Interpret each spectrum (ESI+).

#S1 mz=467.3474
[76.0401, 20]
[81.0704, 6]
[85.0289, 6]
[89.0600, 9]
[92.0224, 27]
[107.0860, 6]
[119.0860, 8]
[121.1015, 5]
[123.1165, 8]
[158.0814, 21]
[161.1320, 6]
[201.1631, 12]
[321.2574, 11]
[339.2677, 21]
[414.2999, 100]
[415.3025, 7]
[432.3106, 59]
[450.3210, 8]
Composition C26H47N2O5+; not identified further. Elutes at 2.0 min.

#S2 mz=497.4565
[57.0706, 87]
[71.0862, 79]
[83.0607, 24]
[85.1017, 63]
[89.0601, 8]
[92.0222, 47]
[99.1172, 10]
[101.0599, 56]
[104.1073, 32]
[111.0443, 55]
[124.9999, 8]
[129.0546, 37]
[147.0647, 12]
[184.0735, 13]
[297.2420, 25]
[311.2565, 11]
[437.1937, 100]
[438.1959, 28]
Composition C31H61O4+; not identified further. Likely class: Fatty Acyls. Estimated probability 0.99. Elutes at 2.1 min.
Assigned peaks: 147.0647 C6H11O4+; 129.0546 C6H9O3+; 111.0443 C6H7O2+; 101.0599 C5H9O2+; 99.1172 C7H15+; 85.1017 C6H13+; 71.0862 C5H11+; 57.0706 C4H9+

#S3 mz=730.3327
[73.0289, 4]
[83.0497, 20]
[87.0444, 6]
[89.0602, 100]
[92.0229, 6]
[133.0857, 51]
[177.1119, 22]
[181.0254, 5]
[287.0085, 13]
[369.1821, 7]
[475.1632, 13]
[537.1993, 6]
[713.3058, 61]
Low-mass fragments fit 89.0602 C4H9O2+, 87.0444 C4H7O2+, 83.0497 C5H7O+. Commonly read as 89.0602 (polyethylene glycol unit), though other structures fit. Elutes at 2.0 min.

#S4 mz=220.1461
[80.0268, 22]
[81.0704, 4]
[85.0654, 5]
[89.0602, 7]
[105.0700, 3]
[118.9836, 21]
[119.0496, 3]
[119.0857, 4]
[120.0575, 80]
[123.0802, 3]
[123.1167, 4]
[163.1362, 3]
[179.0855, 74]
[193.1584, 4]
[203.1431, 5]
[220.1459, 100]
Tentative composition C11H23ClNO+. The call may need more than this one scan. Estimated probability 0.71. Elutes at 2.1 min.
Assigned peaks: 220.1459 precursor; 123.1167 C9H15+; 120.0575 C5H11ClN+; 85.0654 C5H9O+; 81.0704 C6H9+; 80.0268 C2H7ClN+
Structure candidates for C11H22ClNO [M+H]+, most likely first: CC1(C)CC(O)CC(C)(C)N1CCCl (in silico): 0.11; something else: 0.89

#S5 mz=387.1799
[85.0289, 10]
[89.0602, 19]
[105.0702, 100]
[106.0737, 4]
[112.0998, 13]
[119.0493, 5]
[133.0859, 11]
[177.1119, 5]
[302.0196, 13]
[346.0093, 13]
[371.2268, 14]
C22H27O6+; most likely C22H26O6 as [M+H]+. No structure assigned. Estimated probability 0.84. Elutes at 2.1 min.
Assigned peaks: 119.0493 C8H7O+; 105.0702 C8H9+; 85.0289 C4H5O2+
Structure candidates for C22H26O6 [M+H]+, most likely first: Cc1ccc(C2OC3COC(c4ccc(C)cc4)OC3C(C(O)CO)O2)cc1: 0.45; CC1(c2ccccc2)OC2COC(C)(c3ccccc3)OC2C(C(O)CO)O1: 0.06; Cc1ccc(COC2OC3COC(c4ccc(C)cc4)OC3C(O)C2O)cc1: 0.06; Cc1ccc(C2OCC(C3OC(c4ccc(C)cc4)OC3C(O)CO)O2)cc1: 0.05; Tofogliflozin, CCc1ccc(Cc2ccc3c(c2)C2(OC3)OC(CO)C(O)C(O)C2O)cc1: 0.04; something else: 0.34

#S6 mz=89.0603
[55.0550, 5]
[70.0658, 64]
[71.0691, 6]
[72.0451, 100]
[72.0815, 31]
No annotation. Elutes at 2.0 min.

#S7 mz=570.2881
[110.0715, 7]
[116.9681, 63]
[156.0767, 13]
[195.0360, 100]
Low-mass fragments fit 156.0767 C6H10N3O2+, 110.0715 C5H8N3+. Elutes at 2.0 min.

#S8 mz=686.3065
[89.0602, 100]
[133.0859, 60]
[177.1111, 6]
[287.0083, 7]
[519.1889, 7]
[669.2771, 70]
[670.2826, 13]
Low-mass fragments fit 133.0859 C6H13O3+, 89.0602 C4H9O2+. Commonly read as 133.0859 (polyethylene glycol unit), 89.0602 (polyethylene glycol unit), though other structures fit. Elutes at 2.0 min.

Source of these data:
Mass spectrometer: Q-Exactive MS
Study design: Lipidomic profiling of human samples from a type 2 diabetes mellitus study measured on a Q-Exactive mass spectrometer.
This injection: run type: pooled QC
Dataset: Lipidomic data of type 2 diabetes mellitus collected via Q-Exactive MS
